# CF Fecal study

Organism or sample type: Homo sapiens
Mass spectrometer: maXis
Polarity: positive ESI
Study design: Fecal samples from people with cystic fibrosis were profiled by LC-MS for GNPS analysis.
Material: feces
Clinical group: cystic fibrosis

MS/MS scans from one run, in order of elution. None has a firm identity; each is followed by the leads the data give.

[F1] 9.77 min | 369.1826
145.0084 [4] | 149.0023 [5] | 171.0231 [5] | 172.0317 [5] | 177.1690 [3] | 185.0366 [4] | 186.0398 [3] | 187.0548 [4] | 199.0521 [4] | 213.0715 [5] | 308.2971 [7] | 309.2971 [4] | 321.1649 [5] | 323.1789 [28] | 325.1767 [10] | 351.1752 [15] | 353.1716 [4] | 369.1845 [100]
No confident formula. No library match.

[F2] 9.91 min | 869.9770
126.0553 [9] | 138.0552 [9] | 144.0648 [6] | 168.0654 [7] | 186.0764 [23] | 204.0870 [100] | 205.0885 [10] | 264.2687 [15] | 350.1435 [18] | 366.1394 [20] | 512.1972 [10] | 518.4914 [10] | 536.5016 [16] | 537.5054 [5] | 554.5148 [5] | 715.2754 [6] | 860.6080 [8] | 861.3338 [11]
Fragments with one fitting formula: 144.0648 C6H10NO3+, 138.0552 C7H8NO2+, 126.0553 C6H8NO2+. No confident formula. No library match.

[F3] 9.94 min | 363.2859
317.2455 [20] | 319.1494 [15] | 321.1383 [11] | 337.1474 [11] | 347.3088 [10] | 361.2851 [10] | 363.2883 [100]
Ion formula probably C21H40NaO3+. This ion alone may not settle the call.

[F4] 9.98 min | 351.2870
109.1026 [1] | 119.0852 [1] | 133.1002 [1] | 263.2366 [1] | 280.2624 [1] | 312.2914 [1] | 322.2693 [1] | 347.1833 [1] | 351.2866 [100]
Ion formula C20H40NaO3+; adduct and structure open. This ion alone may not settle the call.

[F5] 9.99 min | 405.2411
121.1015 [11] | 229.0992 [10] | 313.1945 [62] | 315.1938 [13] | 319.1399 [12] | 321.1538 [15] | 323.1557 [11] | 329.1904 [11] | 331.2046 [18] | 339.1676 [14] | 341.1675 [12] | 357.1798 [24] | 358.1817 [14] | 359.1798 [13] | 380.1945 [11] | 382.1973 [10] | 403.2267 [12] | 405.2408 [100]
Fragments with one fitting formula: 121.1015 C9H13+. No confident formula. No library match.

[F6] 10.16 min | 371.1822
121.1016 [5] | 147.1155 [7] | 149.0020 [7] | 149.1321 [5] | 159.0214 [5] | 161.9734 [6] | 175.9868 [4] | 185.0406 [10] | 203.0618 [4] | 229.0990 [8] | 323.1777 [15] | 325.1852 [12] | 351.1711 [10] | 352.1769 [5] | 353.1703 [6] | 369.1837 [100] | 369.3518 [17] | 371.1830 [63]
Neutral losses: CH4S to 323.1777. Fragments with one fitting formula: 149.1321 C11H17+. No confident formula. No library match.

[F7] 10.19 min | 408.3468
108.0789 [5] | 306.2792 [100] <C20H36NO+ loss of C5H10O2> | 307.2814 [21] | 308.2897 [6] | 324.2904 [61] <C20H38NO2+ loss of C5H8O> | 325.2960 [11] | 406.3278 [5]
Ion formula probably C25H46NO3+.

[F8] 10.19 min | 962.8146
111.1159 [2] | 149.0961 [2] | 165.0906 [6] <C10H13O2+> | 195.1022 [6] <C11H15O3+> | 207.1020 [100] <C12H15O3+> | 208.1047 [10] | 431.3858 [4] | 473.3997 [64] <C31H53O3+> | 474.4015 [28] | 475.4047 [5] | 490.4255 [79] <C31H56NO3+> | 491.4302 [18] | 492.4311 [4] | 495.3804 [26] <C33H51O3+> | 496.3843 [3]
Ion formula probably C62H108NO6+. This ion alone may not settle the call.

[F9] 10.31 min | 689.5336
107.0856 [10] <C8H11+> | 147.1151 [8] | 161.1347 [6] | 199.1488 [7] <C15H19+> | 213.1651 [11] | 219.1213 [6] <C10H19O5+> | 227.1420 [7] <C16H19O+> | 227.1807 [7] | 254.2074 [6] | 281.2492 [9] | 299.2590 [14] <C18H35O3+> | 339.2721 [6] | 355.2631 [100] <C24H35O2+> | 356.2682 [30] | 357.2740 [11] | 373.2730 [20] <C24H37O3+> | 635.5004 [12] <C42H67O4+ loss of 3 H2O> | 653.5110 [10] <C42H69O5+ loss of 2 H2O>
Ion formula probably C42H73O7+.

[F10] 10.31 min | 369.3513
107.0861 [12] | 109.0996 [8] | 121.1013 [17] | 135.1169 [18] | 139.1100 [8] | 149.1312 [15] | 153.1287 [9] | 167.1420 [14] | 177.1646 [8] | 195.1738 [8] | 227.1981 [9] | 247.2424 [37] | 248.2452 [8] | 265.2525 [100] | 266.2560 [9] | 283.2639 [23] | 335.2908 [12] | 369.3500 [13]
Fragments with one fitting formula: 135.1169 C10H15+, 121.1013 C9H13+, 107.0861 C8H11+. No confident formula. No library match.

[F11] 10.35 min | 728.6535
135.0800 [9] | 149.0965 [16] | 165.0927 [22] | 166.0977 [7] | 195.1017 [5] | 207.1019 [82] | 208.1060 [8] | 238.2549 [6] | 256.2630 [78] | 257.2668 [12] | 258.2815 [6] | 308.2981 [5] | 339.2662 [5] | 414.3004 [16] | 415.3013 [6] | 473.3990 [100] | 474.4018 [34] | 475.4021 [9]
Tentative formulas, best first: C47H86NO4+, score 0.56. If C47H86NO4+: fragments: 473.3990 C31H53O3+, 339.2662 C24H35O+, 256.2630 C16H34NO+, 207.1019 C12H15O3+, 195.1017 C11H15O3+, 149.0965 C10H13O+, 135.0800 C9H11O+. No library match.

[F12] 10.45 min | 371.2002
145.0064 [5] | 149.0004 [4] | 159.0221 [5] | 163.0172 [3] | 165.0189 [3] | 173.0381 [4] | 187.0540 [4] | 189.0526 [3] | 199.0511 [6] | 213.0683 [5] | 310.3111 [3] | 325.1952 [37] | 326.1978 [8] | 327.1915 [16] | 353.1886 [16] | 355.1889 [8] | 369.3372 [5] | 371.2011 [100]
Neutral losses: H2O to 353.1886, CH2O2 to 325.1952. No confident formula. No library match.

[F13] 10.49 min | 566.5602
184.1691 [100] <C11H22NO+> | 185.1729 [14] | 252.2688 [6] <C17H34N+> | 255.2436 [4] | 264.2686 [32] <C18H34N+> | 265.2727 [5] | 266.2734 [5] | 282.2762 [10] | 366.3707 [11] <C24H48NO+> | 405.1924 [4] | 423.4313 [5] <C27H55N2O+ loss of C8H17NO> | 424.4295 [4] | 474.4056 [4] | 528.5168 [4] | 546.5225 [16] | 547.5216 [14] | 549.5325 [7] <C35H69N2O2+ loss of NH3> | 566.5602 [71] <precursor>
Ion C35H72N3O2+, likely [M+H]+ of C35H71N3O2; structure open. This scan alone may not settle the call.
Chance of each structure for C35H71N3O2 [M+H]+: CCCCCCCCCCCCCCCCCCCC(=O)NCCCCNCCCNC(=O)CCCCCCC (in silico), p=10% | none of these, p=90%

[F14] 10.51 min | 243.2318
101.0581 [4] | 103.0748 [12] <C5H11O2+ loss of C10H20> | 131.1072 [8] <C7H15O2+ loss of C8H16> | 145.1215 [4] <C8H17O2+ loss of C7H14> | 243.2328 [100] <precursor>
Ion C15H31O2+, likely [M+H]+ of C15H30O2; structure open.
Chance of each structure for C15H30O2 [M+H]+: Methyl tetradecanoate, CCCCCCCCCCCCCC(=O)OC, p=30% | 8-methylnonyl pentanoate, CCCCC(=O)OCCCCCCCC(C)C, p=8% | 8-methylnonyl 3-methylbutanoate, CC(C)CCCCCCCOC(=O)CC(C)C, p=6% | none of these, p=56%

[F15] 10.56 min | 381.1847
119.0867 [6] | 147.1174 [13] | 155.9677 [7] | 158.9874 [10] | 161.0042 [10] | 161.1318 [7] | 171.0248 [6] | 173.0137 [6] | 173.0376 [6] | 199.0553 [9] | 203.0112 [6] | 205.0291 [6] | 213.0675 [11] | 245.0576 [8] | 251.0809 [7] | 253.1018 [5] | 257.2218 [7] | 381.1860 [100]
Fragments with one fitting formula: 161.1318 C12H17+, 147.1174 C11H15+. No confident formula. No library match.
